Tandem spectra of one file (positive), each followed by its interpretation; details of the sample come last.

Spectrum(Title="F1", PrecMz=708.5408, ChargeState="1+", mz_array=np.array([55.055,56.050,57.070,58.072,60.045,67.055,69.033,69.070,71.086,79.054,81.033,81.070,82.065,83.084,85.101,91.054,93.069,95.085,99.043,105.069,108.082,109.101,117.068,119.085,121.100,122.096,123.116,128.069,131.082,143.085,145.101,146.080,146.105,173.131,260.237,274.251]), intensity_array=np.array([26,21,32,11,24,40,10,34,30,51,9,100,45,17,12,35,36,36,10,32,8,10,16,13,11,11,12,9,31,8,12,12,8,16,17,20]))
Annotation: A weak lead: HexCer 35:3;O3, C41H75NO9, [M+H-H2O]+. Estimated probability 0.81. RT = 545 s.
Assigned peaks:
55.055 C4H7+
56.050 C3H6N+
57.070 C4H9+
60.045 C2H6NO+
67.055 C5H7+
69.033 C4H5O+
69.070 C5H9+
71.086 C5H11+
79.054 C6H7+
81.033 C5H5O+
81.070 C6H9+
82.065 C5H8N+
83.084 C6H11+
85.101 C6H13+
91.054 C7H7+
93.069 C7H9+
95.085 C7H11+
99.043 C5H7O2+
105.069 C8H9+
109.101 C8H13+
119.085 C9H11+
121.100 C9H13+
122.096 C8H12N+
123.116 C9H15+
128.069 C6H10NO2+
143.085 C11H11+
145.101 C11H13+
146.080 C6H12NO3+
173.131 C13H17+
260.237 C18H30N+
274.251 C19H32N+

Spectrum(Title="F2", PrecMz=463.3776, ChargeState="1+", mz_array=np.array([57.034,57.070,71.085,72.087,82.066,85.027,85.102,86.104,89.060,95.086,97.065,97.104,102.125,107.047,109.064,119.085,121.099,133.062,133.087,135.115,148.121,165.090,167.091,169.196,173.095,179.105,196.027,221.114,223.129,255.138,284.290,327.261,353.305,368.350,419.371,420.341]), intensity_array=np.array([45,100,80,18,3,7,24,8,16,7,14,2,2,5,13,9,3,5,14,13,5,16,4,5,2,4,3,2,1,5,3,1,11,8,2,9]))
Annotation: Tentative composition C29H51O4+. Estimated probability 0.84. RT = 545 s.
Assigned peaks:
57.034 C3H5O+
57.070 C4H9+
71.085 C5H11+
85.102 C6H13+
97.065 C6H9O+
109.064 C7H9O+
119.085 C9H11+
135.115 C10H15+
165.090 C10H13O2+
353.305 C22H41O3+

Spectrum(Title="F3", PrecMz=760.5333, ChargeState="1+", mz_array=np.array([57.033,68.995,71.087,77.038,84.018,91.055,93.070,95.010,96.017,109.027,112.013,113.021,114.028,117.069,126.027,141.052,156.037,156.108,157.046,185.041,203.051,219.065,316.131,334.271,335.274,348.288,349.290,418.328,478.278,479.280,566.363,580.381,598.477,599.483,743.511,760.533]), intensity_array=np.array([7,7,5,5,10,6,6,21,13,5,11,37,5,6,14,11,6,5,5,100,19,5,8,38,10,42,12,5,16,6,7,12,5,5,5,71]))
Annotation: Tentative composition C42H75NNaO9+. Estimated probability 0.58. RT = 546 s.
Assigned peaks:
57.033 C3H5O+
68.995 CH2NaO2+
77.038 C6H5+
93.070 C7H9+
95.010 C3H4NaO2+
109.027 C6H5O2+
113.021 C3H6NaO3+
117.069 C9H9+
141.052 C5H10NaO3+
157.046 C5H10NaO4+
185.041 C6H10NaO5+
219.065 C12H11O4+
348.288 C22H38NO2+
566.363 C29H53NNaO8+
598.477 C36H65NNaO4+
760.533 C42H75NNaO9+ (precursor)

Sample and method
Organism: Tunicata
Instrument: 6545 Q-TOF LC/MS
Study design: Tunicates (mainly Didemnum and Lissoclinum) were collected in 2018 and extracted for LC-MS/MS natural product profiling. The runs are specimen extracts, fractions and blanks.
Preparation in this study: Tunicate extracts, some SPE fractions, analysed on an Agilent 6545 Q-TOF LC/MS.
Material: tunicate
Method: Agilent 6545 Q-TOF LC/MS
Title: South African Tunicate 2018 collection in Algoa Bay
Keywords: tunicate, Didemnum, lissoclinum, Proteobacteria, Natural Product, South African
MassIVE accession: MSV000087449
